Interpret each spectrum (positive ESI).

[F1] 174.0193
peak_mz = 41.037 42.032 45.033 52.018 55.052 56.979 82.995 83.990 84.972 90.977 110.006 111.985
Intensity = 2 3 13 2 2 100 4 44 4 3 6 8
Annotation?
Ranked ion formulas (unconfirmed): C4H9NNaO3S+, score 0.11. Retention 107 s.

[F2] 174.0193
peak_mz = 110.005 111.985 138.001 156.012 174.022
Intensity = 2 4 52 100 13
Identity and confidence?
Likely formula C6H7NO3S ([M+H]+, ion C6H8NO3S+). Retention 108 s.
Peak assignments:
- 138.001 C6H4NOS+ loss of 2 H2O
- 156.012 C6H6NO2S+ loss of H2O
- 174.022 C6H8NO3S+ (precursor)

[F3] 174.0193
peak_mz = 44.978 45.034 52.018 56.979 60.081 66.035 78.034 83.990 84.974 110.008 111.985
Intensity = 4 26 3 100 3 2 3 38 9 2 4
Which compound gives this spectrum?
Ranked ion formulas (unconfirmed): C4H9NNaO3S+, score 0.13. Retention 108 s.

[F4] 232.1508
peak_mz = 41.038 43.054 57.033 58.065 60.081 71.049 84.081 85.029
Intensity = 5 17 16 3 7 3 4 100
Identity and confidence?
Small ions: 60.081 C3H10N+. Retention 114 s.

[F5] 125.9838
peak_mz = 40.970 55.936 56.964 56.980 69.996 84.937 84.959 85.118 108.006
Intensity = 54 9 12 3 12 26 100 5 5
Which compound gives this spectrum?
Likely inorganic or metal-containing ion. Retention 115 s.

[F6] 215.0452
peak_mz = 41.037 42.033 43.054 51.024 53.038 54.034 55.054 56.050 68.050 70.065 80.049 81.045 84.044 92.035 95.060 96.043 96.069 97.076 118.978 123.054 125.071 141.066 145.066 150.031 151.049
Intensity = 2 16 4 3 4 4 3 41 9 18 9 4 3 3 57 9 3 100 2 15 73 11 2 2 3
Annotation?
Not annotated. Retention 115 s.

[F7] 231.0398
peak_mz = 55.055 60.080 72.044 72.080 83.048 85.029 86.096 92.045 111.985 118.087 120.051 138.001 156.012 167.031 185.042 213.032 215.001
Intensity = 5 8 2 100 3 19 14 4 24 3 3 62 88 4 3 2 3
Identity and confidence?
Small ions: 85.029 C4H5O2+. Retention 116 s.

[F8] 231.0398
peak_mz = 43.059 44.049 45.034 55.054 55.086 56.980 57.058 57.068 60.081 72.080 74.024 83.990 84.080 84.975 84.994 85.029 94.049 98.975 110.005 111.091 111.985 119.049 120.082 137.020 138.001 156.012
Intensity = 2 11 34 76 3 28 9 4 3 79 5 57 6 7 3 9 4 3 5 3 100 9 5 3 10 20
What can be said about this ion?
Small ions: 85.029 C4H5O2+, 74.024 C2H4NO2+, 55.054 C4H7+, 45.034 C2H5O+. Retention 116 s.

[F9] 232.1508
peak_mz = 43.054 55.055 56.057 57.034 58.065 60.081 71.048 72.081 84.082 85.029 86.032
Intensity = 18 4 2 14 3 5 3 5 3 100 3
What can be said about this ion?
Small ions: 60.081 C3H10N+. Retention 117 s.

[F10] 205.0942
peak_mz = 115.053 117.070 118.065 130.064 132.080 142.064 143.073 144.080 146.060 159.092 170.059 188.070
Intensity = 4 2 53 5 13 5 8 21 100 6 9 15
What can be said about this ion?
Ranked ion formulas (unconfirmed): C9H14N2NaO2+, score 0.08. Retention 117 s.

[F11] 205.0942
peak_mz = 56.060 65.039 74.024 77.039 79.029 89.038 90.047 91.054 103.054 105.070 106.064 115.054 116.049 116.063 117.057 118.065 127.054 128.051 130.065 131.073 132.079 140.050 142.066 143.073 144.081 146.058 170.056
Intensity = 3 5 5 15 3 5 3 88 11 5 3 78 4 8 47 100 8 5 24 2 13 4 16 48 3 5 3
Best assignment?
Small ions: 105.070 C8H9+, 91.054 C7H7+, 77.039 C6H5+, 65.039 C5H5+. Retention 117 s.

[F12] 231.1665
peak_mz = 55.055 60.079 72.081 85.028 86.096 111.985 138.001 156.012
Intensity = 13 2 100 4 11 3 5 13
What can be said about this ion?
No confident match or formula. Retention 117 s.

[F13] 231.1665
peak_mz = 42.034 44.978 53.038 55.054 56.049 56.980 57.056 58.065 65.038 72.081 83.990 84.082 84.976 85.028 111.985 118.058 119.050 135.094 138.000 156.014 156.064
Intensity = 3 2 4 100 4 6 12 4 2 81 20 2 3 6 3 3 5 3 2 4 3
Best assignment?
No annotation. Retention 117 s.

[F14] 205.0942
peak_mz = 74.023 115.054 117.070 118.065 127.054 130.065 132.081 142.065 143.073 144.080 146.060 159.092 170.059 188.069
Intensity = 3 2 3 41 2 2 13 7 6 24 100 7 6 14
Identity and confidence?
Small ions: 132.081 C9H10N+. Ranked ion formulas (unconfirmed): C9H14N2NaO2+, score 0.10. Retention 118 s.

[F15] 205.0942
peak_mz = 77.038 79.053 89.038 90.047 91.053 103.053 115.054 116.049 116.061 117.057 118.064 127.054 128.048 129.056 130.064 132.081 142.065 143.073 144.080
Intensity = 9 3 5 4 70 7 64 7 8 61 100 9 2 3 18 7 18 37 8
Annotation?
Small ions: 91.053 C7H7+, 77.038 C6H5+. Retention 118 s.

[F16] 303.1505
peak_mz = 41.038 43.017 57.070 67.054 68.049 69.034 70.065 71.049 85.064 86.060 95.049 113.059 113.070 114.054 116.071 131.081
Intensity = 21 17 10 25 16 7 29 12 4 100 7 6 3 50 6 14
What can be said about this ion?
Small ions: 131.081 C5H11N2O2+, 116.071 C5H10NO2+, 86.060 C4H8NO+, 70.065 C4H8N+, 68.049 C4H6N+, 67.054 C5H7+, 57.070 C4H9+, 43.017 C2H3O+, 41.038 C3H5+. Retention 118 s.

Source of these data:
Species: Penicillium atrosanguineum
Acquired on: 6545 Q-TOF LC/MS
Preparation in this study: Fungal culture extracts analysed by LC-MS on an Agilent 6545 Q-TOF.
Study: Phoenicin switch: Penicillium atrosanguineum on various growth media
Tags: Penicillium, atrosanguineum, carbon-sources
